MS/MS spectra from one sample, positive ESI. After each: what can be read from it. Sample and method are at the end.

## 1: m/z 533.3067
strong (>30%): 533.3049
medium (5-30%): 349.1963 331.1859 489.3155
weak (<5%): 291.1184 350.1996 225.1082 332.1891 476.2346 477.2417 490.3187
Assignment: Likely formula C28H46O8 ([M+Na]+, ion C28H46NaO8+). Confidence 0.86. It comes off at 10.0 min.
Peaks:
- 533.3049 precursor
- 489.3155 C27H46NaO6+
- 477.2417 C24H38NaO8+
- 349.1963 C18H30NaO5+
- 331.1859 C18H28NaO4+
- 291.1184 C14H20NaO5+
- 225.1082 C10H18NaO4+

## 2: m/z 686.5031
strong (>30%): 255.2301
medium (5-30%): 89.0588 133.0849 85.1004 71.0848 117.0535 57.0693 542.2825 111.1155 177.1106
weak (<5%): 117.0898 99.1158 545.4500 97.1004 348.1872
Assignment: Tentative composition C34H72NO12+. The call may need more than this one scan. Confidence 0.58. It comes off at 10.3 min.
Peaks:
- 255.2301 C16H31O2+
- 177.1106 C8H17O4+
- 133.0849 C6H13O3+
- 117.0898 C6H13O2+
- 117.0535 C5H9O3+
- 111.1155 C8H15+
- 99.1158 C7H15+
- 89.0588 C4H9O2+
- 85.1004 C6H13+
- 71.0848 C5H11+
- 57.0693 C4H9+
Chance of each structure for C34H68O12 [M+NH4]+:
- CCCCCCCCCCCCCCOCCOCCOCCOCCOCCOCCOCCOCCOCCOCC(=O)O 0.23
- not listed 0.77

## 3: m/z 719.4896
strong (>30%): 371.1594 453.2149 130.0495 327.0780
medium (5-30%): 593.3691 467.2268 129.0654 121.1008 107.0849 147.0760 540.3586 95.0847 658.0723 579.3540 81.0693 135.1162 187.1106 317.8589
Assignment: The ion is C36H72NaO12+. Another ion of the same compound would help confirm this. It comes off at 10.8 min.

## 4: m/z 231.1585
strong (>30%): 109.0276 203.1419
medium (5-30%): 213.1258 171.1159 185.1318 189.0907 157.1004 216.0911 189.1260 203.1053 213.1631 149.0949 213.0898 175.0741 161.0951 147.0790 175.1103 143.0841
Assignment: Formula: undetermined. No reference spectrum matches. It comes off at 9.2 min.

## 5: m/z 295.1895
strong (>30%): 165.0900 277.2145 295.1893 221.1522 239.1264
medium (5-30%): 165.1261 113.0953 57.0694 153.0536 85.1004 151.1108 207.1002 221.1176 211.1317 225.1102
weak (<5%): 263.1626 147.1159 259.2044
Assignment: Likely formula C17H26O4 ([M+H]+, ion C17H27O4+). Confidence 0.88. It comes off at 9.8 min.
Peaks:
- 295.1893 precursor
- 263.1626 C16H23O3+
- 239.1264 C13H19O4+
- 225.1102 C12H17O4+
- 221.1522 C14H21O2+
- 211.1317 C12H19O3+
- 207.1002 C12H15O3+
- 165.1261 C11H17O+
- 165.0900 C10H13O2+
- 153.0536 C8H9O3+
- 151.1108 C10H15O+
- 147.1159 C11H15+
- 113.0953 C7H13O+
- 85.1004 C6H13+
- 57.0694 C4H9+

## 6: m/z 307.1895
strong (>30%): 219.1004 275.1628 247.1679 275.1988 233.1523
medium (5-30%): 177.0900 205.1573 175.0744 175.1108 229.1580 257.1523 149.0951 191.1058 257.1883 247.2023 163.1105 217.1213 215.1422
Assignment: Likely formula C18H26O4 ([M+H]+, ion C18H27O4+). Confidence 0.83. It comes off at 10.0 min.
Peaks:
- 275.1628 C17H23O3+
- 257.1523 C17H21O2+
- 247.1679 C16H23O2+
- 233.1523 C15H21O2+
- 229.1580 C16H21O+
- 219.1004 C13H15O3+
- 217.1213 C14H17O2+
- 215.1422 C15H19O+
- 205.1573 C14H21O+
- 191.1058 C12H15O2+
- 177.0900 C11H13O2+
- 175.1108 C12H15O+
- 175.0744 C11H11O2+
- 163.1105 C11H15O+
- 149.0951 C10H13O+

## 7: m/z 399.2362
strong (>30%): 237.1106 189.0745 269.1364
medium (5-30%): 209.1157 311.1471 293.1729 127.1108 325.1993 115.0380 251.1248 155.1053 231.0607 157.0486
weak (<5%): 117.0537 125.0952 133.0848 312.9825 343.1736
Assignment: Likely formula C21H34O7 ([M+H]+, ion C21H35O7+). Confidence 0.84. It comes off at 9.0 min.
Peaks:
- 343.1736 C17H27O7+
- 325.1993 C18H29O5+
- 311.1471 C16H23O6+
- 293.1729 C17H25O4+
- 269.1364 C14H21O5+
- 237.1106 C13H17O4+
- 209.1157 C12H17O3+
- 189.0745 C8H13O5+
- 157.0486 C7H9O4+
- 155.1053 C9H15O2+
- 133.0848 C6H13O3+
- 127.1108 C8H15O+
- 125.0952 C8H13O+
- 117.0537 C5H9O3+
- 115.0380 C5H7O3+

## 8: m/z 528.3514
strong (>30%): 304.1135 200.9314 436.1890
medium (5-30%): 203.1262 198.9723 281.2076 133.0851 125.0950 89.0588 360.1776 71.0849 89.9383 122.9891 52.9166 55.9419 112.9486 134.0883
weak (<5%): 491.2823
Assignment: Likely formula C28H46O8 ([M+NH4]+, ion C28H50NO8+). Another ion of the same compound would help confirm this. Confidence 0.80. It comes off at 10.0 min.
Peaks:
- 304.1135 C13H20O8+•
- 203.1262 C10H19O4+
- 125.0950 C8H13O+
- 71.0849 C5H11+

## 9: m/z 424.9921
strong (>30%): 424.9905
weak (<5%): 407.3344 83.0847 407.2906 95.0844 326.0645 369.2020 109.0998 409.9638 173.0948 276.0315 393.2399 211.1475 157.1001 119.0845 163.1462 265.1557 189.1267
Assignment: By mass alone: 157.1001 C12H13+, 119.0845 C9H11+, 83.0847 C6H11+. Formula: undetermined. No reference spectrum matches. It comes off at 10.4 min.

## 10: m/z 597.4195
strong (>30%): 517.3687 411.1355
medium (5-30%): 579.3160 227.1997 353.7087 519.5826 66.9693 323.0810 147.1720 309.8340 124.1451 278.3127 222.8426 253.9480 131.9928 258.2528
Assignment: The ion is C30H61O11+. This scan alone may not settle the call. It comes off at 9.8 min.

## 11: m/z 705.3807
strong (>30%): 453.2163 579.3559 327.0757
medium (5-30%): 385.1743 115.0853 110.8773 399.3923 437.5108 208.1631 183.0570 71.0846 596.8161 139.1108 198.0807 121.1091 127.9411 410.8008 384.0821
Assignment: By mass alone: 139.1108 C9H15O+, 71.0846 C5H11+. Formula: undetermined. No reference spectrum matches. It comes off at 12.1 min.

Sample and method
Source given for the study: environmental samples
Acquired on: LTQ Orbitrap Elite
Study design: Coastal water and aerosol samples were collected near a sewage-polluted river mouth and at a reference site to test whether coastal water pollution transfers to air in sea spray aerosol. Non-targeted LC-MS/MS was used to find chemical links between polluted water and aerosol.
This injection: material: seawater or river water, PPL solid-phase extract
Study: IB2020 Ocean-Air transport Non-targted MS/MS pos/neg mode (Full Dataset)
